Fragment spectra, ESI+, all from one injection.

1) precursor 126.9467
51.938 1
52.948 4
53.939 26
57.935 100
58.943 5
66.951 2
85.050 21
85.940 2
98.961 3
Likely inorganic or metal-containing ion. Estimated probability 0.80.

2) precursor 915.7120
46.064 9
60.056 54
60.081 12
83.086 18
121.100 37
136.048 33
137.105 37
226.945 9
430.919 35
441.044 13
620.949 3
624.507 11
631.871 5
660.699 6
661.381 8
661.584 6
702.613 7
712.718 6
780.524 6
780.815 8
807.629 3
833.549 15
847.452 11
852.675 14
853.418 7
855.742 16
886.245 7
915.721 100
By mass alone: 83.086 C6H11+, 60.081 C3H10N+, 46.064 C2H8N+.

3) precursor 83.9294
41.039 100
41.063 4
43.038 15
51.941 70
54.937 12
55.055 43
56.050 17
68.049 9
No confident match or formula.

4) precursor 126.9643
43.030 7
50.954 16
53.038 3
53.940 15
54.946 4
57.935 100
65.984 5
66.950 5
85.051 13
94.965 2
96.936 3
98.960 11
Likely inorganic or metal-containing ion. Estimated probability 0.80.

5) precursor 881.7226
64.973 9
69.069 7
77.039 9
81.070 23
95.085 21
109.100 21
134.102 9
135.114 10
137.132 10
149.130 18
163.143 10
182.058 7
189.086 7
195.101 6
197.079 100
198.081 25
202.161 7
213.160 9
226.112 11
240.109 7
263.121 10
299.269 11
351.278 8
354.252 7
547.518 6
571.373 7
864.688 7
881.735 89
By mass alone: 163.143 C7H19N2O2+, 137.132 C10H17+, 109.100 C8H13+, 81.070 C6H9+, 77.039 C6H5+, 69.069 C5H9+.

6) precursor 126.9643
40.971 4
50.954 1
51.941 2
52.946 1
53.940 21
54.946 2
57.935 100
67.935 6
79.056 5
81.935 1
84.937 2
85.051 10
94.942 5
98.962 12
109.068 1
Likely inorganic or metal-containing ion. Estimated probability 0.80.

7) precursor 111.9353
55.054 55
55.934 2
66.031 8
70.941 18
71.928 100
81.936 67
Likely inorganic or metal-containing ion. Estimated probability 0.80.

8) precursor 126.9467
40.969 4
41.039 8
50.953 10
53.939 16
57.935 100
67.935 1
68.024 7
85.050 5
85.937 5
Likely inorganic or metal-containing ion. Estimated probability 0.80.

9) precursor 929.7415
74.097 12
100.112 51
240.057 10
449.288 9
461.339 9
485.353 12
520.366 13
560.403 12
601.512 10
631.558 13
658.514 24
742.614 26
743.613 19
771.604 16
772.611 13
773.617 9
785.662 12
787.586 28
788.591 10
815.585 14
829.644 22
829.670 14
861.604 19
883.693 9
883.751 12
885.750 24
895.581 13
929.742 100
Precursor loses CO2 to 885.750, C2H6O to 883.693. By mass alone: 100.112 C6H14N+, 74.097 C4H12N+.

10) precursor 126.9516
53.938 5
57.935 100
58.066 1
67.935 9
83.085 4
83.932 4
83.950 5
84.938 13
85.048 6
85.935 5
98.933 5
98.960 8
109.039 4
Likely inorganic or metal-containing ion. Estimated probability 0.80.

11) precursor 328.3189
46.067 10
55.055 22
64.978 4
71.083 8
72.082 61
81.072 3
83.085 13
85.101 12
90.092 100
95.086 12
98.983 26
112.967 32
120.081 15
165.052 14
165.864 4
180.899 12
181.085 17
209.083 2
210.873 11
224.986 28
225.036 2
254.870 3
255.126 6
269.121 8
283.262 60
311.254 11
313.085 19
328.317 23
Ion formula probably C20H42NO2+. Estimated probability 0.70.
Peak assignments: 328.317: C20H42NO2+ precursor; 283.262: C18H35O2+; 95.086: C7H11+; 90.092: C4H12NO+; 85.101: C6H13+; 83.085: C6H11+; 72.082: C4H10N+; 55.055: C4H7+
Candidates for C20H41NO2 [M+H]+, with the chance of each: 0.37 N-(4-hydroxybutyl)hexadecanamide, CCCCCCCCCCCCCCCC(=O)NCCCCO; 0.63 none of these

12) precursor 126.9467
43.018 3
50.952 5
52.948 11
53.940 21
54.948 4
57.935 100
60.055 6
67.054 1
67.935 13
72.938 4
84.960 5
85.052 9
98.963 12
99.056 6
Likely inorganic or metal-containing ion. Estimated probability 0.80.

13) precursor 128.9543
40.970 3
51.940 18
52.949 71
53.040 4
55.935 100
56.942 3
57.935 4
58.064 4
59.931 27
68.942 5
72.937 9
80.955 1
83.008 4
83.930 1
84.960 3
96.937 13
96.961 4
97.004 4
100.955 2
Likely inorganic or metal-containing ion. Estimated probability 0.80.

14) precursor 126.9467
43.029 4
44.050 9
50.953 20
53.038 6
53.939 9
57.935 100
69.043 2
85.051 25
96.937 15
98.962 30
Likely inorganic or metal-containing ion. Estimated probability 0.80.

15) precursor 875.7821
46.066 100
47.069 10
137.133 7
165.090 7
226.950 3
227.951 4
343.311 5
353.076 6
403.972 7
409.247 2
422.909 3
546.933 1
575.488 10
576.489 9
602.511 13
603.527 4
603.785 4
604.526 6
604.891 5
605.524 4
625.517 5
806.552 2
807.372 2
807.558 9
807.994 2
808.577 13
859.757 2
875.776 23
By mass alone: 137.133 C10H17+, 46.066 C2H8N+.

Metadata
Organism or sample type: Homo sapiens
MS platform: 6545 Q-TOF LC/MS
Project: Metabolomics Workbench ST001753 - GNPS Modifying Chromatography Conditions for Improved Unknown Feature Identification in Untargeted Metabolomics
